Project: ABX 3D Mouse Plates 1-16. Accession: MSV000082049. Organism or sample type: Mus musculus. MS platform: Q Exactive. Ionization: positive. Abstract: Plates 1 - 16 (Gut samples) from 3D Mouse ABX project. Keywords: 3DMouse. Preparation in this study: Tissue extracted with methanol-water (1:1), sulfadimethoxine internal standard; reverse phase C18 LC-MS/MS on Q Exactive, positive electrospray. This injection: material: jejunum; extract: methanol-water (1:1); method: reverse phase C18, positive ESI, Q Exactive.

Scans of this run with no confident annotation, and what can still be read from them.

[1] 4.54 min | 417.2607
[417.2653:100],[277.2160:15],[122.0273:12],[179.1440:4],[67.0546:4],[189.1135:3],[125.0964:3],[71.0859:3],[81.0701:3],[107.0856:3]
Fragments with one fitting formula: 125.0964 C8H13O+, 107.0856 C8H11+, 81.0701 C6H9+, 71.0859 C5H11+, 67.0546 C5H7+.

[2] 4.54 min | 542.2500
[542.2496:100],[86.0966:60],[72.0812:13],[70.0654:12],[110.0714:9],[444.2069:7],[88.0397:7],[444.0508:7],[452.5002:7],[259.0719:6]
Fragments with one fitting formula: 110.0714 C5H8N3+, 88.0397 C3H6NO2+, 86.0966 C5H12N+, 72.0812 C4H10N+, 70.0654 C4H8N+. Commonly read as 86.0966 (leucine or isoleucine immonium), 70.0654 (proline immonium), though other structures fit. Formula candidates: C28H36N3O8+, score 0.30.

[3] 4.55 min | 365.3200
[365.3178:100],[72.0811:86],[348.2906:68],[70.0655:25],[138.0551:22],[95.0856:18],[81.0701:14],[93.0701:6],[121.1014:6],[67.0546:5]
Fragments with one fitting formula: 138.0551 C7H8NO2+, 121.1014 C9H13+, 95.0856 C7H11+, 93.0701 C7H9+, 81.0701 C6H9+, 72.0811 C4H10N+, 70.0655 C4H8N+, 67.0546 C5H7+. Commonly read as 70.0655 (proline immonium), though other structures fit.

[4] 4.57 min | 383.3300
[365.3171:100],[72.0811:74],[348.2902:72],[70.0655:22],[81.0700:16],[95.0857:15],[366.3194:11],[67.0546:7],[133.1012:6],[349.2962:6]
Fragments with one fitting formula: 133.1012 C10H13+, 95.0857 C7H11+, 81.0700 C6H9+, 72.0811 C4H10N+, 70.0655 C4H8N+, 67.0546 C5H7+. Commonly read as 70.0655 (proline immonium), though other structures fit.

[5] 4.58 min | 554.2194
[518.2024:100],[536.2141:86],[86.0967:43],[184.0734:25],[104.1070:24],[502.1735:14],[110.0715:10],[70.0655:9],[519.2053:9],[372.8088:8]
Fragments with one fitting formula: 110.0715 C5H8N3+, 104.1070 C5H14NO+, 86.0967 C5H12N+, 70.0655 C4H8N+. Commonly read as 104.1070 (choline), though other structures fit.

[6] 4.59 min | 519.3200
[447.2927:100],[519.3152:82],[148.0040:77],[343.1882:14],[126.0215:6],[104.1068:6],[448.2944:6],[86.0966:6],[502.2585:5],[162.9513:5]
Fragments with one fitting formula: 104.1068 C5H14NO+, 86.0966 C5H12N+.

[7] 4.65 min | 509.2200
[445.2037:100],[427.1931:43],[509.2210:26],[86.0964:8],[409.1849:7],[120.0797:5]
Losses from the precursor: CH2O2 + H2O to 445.2037. Fragments with one fitting formula: 86.0964 C5H12N+.

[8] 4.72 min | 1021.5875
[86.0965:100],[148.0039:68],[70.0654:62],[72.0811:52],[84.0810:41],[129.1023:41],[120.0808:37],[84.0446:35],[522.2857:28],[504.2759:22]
Ion formula probably C52H90N2NaO12S2+. This scan alone may not settle the call.
Fragment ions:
  70.0654 C4H8N+
  72.0811 C4H10N+
  84.0446 C4H6NO+
  84.0810 C5H10N+
  86.0965 C5H12N+
  120.0808 C8H10N+
Structure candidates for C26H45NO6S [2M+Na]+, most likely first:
  0.30 Taurodeoxycholic acid, CC(CCC(=O)NCCS(=O)(=O)O)C1CCC2C3CCC4CC(O)CCC4(C)C3CC(O)C12C
  0.04 Taurochenodeoxycholic acid, CC(CCC(=O)NCCS(=O)(=O)O)C1CCC2C3C(O)CC4CC(O)CCC4(C)C3CCC12C
  0.03 CC(CCC(=O)NCCS(=O)(=O)O)C1CCC2C1C(C)CC1C2C(O)CC2CC(O)CCC21C
  0.63 other

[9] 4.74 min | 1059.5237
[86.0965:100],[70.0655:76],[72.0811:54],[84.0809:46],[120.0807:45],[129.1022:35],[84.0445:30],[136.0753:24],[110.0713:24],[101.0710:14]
Fragments with one fitting formula: 120.0807 C8H10N+, 110.0713 C5H8N3+, 101.0710 C4H9N2O+, 86.0965 C5H12N+, 84.0809 C5H10N+, 84.0445 C4H6NO+, 72.0811 C4H10N+, 70.0655 C4H8N+. Commonly read as 120.0807 (phenylalanine immonium), 110.0713 (histidine immonium), 86.0965 (leucine or isoleucine immonium), though other structures fit.

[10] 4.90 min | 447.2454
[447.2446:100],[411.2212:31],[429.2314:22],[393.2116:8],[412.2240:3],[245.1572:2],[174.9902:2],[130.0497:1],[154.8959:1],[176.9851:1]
Ion formula probably C28H32FN2O2+. This scan alone may not settle the call.
Fragment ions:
  393.2116 C25H28FNO2+•
  411.2212 C28H29NO2+•
  447.2446 C28H32FN2O2+ (precursor)

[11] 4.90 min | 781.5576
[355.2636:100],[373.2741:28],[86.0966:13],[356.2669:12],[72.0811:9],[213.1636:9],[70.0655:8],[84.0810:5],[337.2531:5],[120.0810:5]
Fragments with one fitting formula: 86.0966 C5H12N+, 84.0810 C5H10N+, 72.0811 C4H10N+, 70.0655 C4H8N+.

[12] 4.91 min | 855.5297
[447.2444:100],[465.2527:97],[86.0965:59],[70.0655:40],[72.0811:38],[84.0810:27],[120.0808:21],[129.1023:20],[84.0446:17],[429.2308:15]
Fragments with one fitting formula: 120.0808 C8H10N+, 86.0965 C5H12N+, 84.0810 C5H10N+, 84.0446 C4H6NO+, 72.0811 C4H10N+, 70.0655 C4H8N+. Commonly read as 120.0808 (phenylalanine immonium), 86.0965 (leucine or isoleucine immonium), 84.0810 (lysine or pipecolate immonium), though other structures fit.

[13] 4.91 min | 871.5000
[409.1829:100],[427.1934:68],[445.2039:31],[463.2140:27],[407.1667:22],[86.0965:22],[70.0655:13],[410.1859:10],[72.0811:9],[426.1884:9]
Fragments with one fitting formula: 86.0965 C5H12N+, 72.0811 C4H10N+, 70.0655 C4H8N+. Commonly read as 86.0965 (leucine or isoleucine immonium), though other structures fit.

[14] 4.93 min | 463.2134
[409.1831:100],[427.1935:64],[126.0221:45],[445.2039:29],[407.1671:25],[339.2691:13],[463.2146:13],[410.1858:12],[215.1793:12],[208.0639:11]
Losses from the precursor: H2O to 445.2039, 2 H2O to 427.1935, 3 H2O to 409.1831.

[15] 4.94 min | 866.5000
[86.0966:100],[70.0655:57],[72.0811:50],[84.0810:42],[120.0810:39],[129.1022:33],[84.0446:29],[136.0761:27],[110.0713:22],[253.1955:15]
Fragments with one fitting formula: 136.0761 C8H10NO+, 120.0810 C8H10N+, 110.0713 C5H8N3+, 86.0966 C5H12N+, 84.0810 C5H10N+, 84.0446 C4H6NO+, 72.0811 C4H10N+, 70.0655 C4H8N+. Commonly read as 136.0761 (tyrosine immonium), 120.0810 (phenylalanine immonium), 110.0713 (histidine immonium), though other structures fit.

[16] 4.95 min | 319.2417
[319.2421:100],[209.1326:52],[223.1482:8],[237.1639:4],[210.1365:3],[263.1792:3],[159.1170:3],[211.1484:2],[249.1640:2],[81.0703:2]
Ion formula probably C24H31+. This scan alone may not settle the call.
Fragment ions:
  81.0703 C6H9+
  159.1170 C12H15+
  209.1326 C16H17+
  211.1484 C16H19+
  223.1482 C17H19+ (C7H12 lost)
  237.1639 C18H21+ (C6H10 lost)
  249.1640 C19H21+ (C5H10 lost)
  263.1792 C20H23+ (C4H8 lost)
  319.2421 C24H31+ (precursor)

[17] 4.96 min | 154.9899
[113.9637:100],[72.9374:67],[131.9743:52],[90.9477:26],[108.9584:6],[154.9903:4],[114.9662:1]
Reads as inorganic or metal-containing ion.

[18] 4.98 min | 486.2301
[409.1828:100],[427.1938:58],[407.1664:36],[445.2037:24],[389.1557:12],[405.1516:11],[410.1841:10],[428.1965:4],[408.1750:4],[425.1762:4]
Formula candidates: C27H36NO5S+, score 0.21.

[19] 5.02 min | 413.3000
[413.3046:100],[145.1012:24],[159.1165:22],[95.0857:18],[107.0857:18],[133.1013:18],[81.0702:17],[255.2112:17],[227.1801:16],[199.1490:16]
Fragments with one fitting formula: 159.1165 C12H15+, 145.1012 C11H13+, 133.1013 C10H13+, 107.0857 C8H11+, 95.0857 C7H11+, 81.0702 C6H9+.

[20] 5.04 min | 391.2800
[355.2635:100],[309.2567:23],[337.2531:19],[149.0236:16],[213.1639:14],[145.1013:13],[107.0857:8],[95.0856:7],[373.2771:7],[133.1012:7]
Fragments with one fitting formula: 145.1013 C11H13+, 133.1012 C10H13+, 107.0857 C8H11+, 95.0856 C7H11+.

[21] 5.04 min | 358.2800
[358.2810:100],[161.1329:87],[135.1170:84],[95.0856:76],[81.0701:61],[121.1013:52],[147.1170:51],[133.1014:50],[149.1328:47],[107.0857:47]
Fragments with one fitting formula: 149.1328 C11H17+, 147.1170 C11H15+, 135.1170 C10H15+, 133.1014 C10H13+, 121.1013 C9H13+, 107.0857 C8H11+, 95.0856 C7H11+, 81.0701 C6H9+.

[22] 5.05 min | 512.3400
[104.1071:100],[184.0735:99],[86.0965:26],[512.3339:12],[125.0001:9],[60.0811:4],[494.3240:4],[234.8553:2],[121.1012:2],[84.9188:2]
Fragments with one fitting formula: 104.1071 C5H14NO+, 86.0965 C5H12N+. Commonly read as 104.1071 (choline), though other structures fit.

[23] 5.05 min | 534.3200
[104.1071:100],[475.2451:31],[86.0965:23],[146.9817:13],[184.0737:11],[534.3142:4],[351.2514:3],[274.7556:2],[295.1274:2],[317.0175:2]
A weak lead: LPC 16:0;O, C24H50NO8P, [M+Na]+.
Fragment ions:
  86.0965 C5H12N+
  104.1071 C5H14NO+
  146.9817 C2H5NaO4P+
  475.2451 C21H41NaO8P+ (C3H9N lost)
  534.3142 C24H50NNaO8P+ (precursor)

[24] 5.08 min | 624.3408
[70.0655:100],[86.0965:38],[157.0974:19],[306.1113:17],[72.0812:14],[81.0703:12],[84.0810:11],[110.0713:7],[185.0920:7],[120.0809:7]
Fragments with one fitting formula: 157.0974 C7H13N2O2+, 120.0809 C8H10N+, 110.0713 C5H8N3+, 86.0965 C5H12N+, 84.0810 C5H10N+, 81.0703 C6H9+, 72.0812 C4H10N+, 70.0655 C4H8N+. Commonly read as 86.0965 (leucine or isoleucine immonium), 70.0655 (proline immonium), though other structures fit.

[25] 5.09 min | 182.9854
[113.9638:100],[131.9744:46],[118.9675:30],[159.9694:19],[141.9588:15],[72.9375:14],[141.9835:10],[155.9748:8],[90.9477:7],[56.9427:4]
Reads as inorganic or metal-containing ion.

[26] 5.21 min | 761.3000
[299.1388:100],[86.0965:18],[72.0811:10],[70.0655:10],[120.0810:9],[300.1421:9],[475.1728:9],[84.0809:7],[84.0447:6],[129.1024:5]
Ion formula probably C39H45N4O12+.
Fragment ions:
  70.0655 C4H8N+
  72.0811 C4H10N+
  84.0447 C4H6NO+
  84.0809 C5H10N+
  86.0965 C5H12N+
  120.0810 C8H10N+
  299.1388 C17H19N2O3+
  475.1728 C23H27N2O9+
Structure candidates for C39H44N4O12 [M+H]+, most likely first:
  0.30 Bilirubin glucuronide, C=CC1=C(C)C(=Cc2[nH]c(Cc3[nH]c(C=C4NC(=O)C(C)=C4C=C)c(C)c3CCC(=O)O)c(CCC(=O)OC3OC(C(=O)O)C(O)C(O)C3O)c2C)NC1=O
  0.15 mono(glucosyluronic acid)bilirubin, C=CC1=C(C)C(=Cc2[nH]c(Cc3[nH]c(C=C4NC(=O)C(C)=C4C=C)c(C)c3CCC(=O)OC3OC(C(=O)O)C(O)C(O)C3O)c(CCC(=O)O)c2C)NC1=O
  0.55 other

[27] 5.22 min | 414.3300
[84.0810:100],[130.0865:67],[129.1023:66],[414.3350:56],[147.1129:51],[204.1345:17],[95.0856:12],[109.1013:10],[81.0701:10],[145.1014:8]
Fragments with one fitting formula: 147.1129 C6H15N2O2+, 145.1014 C11H13+, 130.0865 C6H12NO2+, 109.1013 C8H13+, 95.0856 C7H11+, 84.0810 C5H10N+, 81.0701 C6H9+. Commonly read as 84.0810 (lysine or pipecolate immonium), though other structures fit.

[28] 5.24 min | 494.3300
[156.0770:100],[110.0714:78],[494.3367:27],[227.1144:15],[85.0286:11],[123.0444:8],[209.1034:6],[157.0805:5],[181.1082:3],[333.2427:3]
Fragments with one fitting formula: 156.0770 C6H10N3O2+, 123.0444 C7H7O2+, 110.0714 C5H8N3+, 85.0286 C4H5O2+. Commonly read as 110.0714 (histidine immonium), though other structures fit.

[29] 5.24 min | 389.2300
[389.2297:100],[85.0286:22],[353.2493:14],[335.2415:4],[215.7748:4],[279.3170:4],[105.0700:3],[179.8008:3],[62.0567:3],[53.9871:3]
Ion formula probably C21H34NaO5+.

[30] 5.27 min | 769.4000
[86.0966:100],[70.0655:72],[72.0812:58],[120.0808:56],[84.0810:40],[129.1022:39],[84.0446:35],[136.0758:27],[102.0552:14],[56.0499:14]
Fragments with one fitting formula: 136.0758 C8H10NO+, 120.0808 C8H10N+, 102.0552 C4H8NO2+, 86.0966 C5H12N+, 84.0810 C5H10N+, 84.0446 C4H6NO+, 72.0812 C4H10N+, 70.0655 C4H8N+, 56.0499 C3H6N+. Commonly read as 136.0758 (tyrosine immonium), 120.0808 (phenylalanine immonium), 86.0966 (leucine or isoleucine immonium), though other structures fit.

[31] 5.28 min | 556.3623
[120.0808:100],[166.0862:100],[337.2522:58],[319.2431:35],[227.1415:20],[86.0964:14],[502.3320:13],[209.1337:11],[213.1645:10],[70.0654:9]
[M+H]+ of C33H49NO6; best candidate, uncertain: Phe-CA, CC(CCC(=O)NC(Cc1ccccc1)C(=O)O)C1CCC2C3C(O)CC4CC(O)CCC4(C)C3CC(O)C12C. Class: Steroids and steroid derivatives.
Fragment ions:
  70.0654 C4H8N+
  86.0964 C5H12N+
  120.0808 C8H10N+
  166.0862 C9H12NO2+
  213.1645 C16H21+
  319.2431 C24H31+
  337.2522 C24H33O+
  502.3320 C33H44NO3+ (3 H2O lost)
Structure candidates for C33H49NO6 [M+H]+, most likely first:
  0.53 Phe-CA, CC(CCC(=O)NC(Cc1ccccc1)C(=O)O)C1CCC2C3C(O)CC4CC(O)CCC4(C)C3CC(O)C12C
  0.47 other

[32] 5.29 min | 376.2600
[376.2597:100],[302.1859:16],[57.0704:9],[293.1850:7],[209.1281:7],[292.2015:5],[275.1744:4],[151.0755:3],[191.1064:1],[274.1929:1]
Likely CC(C)(C)C(=O)Nc1cc(NC(=O)C(C)(C)C)cc(NC(=O)C(C)(C)C)c1 (C21H33N3O3, [M+H]+).
Fragment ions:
  57.0704 C4H9+ from *C(C)(C)C
  151.0755 C9H11O2+
  191.1064 C12H15O2+
  209.1281 C11H17N2O2+
  275.1744 C16H23N2O2+ from *c1cc(NC(=O)C(C)(C)C)cc(NC(=O)C(C)(C)C)c1
  292.2015 C16H26N3O2+ from *Nc1cc(NC(=O)C(C)(C)C)cc(NC(=O)C(C)(C)C)c1
  293.1850 C16H25N2O3+ (C5H9N lost)
  302.1859 C17H24N3O2+ (C4H10O lost)
  376.2597 C21H34N3O3+ (precursor)
Structure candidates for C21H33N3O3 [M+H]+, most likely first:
  0.73 CC(C)(C)C(=O)Nc1cc(NC(=O)C(C)(C)C)cc(NC(=O)C(C)(C)C)c1
  0.27 other

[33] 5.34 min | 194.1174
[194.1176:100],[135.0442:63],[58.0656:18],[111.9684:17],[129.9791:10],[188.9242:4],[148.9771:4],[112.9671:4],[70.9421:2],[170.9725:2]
Ion formula C11H16NO2+; adduct and structure open. This scan alone may not settle the call.
Fragment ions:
  58.0656 C3H8N+
  135.0442 C8H7O2+ (C3H9N lost)
  194.1176 C11H16NO2+ (precursor)
Structure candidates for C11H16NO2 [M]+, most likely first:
  0.47 (4-carboxyphenyl)methyl-trimethylazanium, C[N+](C)(C)Cc1ccc(C(=O)O)cc1
  0.53 other

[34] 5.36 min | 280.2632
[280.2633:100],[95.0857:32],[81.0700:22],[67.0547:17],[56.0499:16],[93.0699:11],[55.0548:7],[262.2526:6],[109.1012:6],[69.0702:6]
A weak lead: SPB 18:2;O2, C18H35NO2, [M+H-H2O]+.
Fragment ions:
  55.0548 C4H7+
  56.0499 C3H6N+
  67.0547 C5H7+
  69.0702 C5H9+
  81.0700 C6H9+
  93.0699 C7H9+
  95.0857 C7H11+
  109.1012 C8H13+
  262.2526 C18H32N+ (H2O lost)
  280.2633 C18H34NO+ (precursor)
